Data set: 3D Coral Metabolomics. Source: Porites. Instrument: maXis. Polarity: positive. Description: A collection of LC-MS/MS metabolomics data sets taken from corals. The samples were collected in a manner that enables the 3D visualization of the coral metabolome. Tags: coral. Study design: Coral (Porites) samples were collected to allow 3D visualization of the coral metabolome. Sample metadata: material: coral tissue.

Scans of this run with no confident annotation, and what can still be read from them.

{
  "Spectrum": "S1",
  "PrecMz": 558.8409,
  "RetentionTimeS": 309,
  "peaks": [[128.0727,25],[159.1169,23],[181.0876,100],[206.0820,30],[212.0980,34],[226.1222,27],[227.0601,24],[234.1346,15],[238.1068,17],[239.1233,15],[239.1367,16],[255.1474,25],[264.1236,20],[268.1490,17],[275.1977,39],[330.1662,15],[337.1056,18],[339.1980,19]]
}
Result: By mass alone: 159.1169 C12H15+. No formula scored well. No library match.

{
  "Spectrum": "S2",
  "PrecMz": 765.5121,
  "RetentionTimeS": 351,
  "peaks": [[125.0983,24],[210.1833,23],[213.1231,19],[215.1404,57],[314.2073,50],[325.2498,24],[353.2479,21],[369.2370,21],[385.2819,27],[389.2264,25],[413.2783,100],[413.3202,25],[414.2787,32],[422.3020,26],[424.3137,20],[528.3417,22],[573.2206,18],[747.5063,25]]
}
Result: Neutral losses: H2O to 747.5063. No formula scored well. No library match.

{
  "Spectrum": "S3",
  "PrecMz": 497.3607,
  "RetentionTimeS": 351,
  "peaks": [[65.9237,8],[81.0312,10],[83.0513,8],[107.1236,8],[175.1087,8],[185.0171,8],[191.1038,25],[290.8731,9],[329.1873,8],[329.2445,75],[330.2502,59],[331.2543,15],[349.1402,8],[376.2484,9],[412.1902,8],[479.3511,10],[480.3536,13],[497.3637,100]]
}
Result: Neutral losses: H2O to 479.3511. No formula scored well. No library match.

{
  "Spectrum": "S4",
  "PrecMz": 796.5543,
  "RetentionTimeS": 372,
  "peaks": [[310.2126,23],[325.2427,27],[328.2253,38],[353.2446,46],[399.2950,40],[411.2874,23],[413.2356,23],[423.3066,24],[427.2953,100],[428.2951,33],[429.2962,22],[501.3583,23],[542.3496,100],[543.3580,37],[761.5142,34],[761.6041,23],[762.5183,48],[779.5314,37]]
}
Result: Neutral losses: NH3 to 779.5314, H2O + NH3 to 761.5142. No formula scored well. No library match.

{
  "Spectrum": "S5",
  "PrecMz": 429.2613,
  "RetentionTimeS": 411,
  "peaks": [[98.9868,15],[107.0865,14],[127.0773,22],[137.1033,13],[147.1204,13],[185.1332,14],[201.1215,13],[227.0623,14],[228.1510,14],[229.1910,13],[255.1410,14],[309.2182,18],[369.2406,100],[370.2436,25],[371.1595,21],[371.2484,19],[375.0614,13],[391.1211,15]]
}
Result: Ion formula probably C24H38NaO5+. Some main peaks are unassigned, so the spectrum may be mixed.

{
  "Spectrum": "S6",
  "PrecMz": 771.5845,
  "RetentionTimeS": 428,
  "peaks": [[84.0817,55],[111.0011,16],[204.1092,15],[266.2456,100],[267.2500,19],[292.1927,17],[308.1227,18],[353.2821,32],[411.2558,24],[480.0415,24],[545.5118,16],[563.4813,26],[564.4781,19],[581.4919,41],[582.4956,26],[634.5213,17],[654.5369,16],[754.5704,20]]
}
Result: By mass alone: 84.0817 C5H10N+. No formula scored well. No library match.

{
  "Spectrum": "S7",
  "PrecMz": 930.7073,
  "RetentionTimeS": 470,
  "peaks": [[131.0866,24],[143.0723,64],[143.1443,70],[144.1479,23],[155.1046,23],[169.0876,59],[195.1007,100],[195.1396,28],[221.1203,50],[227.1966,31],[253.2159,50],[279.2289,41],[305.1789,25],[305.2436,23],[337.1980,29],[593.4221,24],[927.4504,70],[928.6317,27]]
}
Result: By mass alone: 143.1443 C9H19O+, 131.0866 C10H11+. No formula scored well. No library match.

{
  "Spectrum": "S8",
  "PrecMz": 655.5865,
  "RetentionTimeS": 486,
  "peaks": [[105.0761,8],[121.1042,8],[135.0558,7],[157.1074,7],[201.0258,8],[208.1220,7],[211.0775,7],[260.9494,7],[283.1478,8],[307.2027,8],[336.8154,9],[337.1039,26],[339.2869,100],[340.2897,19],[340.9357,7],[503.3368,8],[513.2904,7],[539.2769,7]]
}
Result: Ion formula probably C38H80NaO6+. This scan alone may not settle the call.

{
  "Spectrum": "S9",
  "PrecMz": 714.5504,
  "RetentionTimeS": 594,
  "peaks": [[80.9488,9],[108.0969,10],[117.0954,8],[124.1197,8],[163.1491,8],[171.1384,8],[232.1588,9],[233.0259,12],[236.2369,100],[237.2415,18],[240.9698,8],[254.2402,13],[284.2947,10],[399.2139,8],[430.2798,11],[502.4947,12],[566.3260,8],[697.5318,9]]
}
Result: A weak lead: HexCer 34:2;O3, C40H75NO9, [M+H]+.
Peak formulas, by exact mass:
- 163.1491 C12H19+
- 171.1384 C10H19O2+
- 236.2369 C16H30N+
- 284.2947 C18H38NO+
- 430.2798 C22H40NO7+
- 502.4947 C34H64NO+
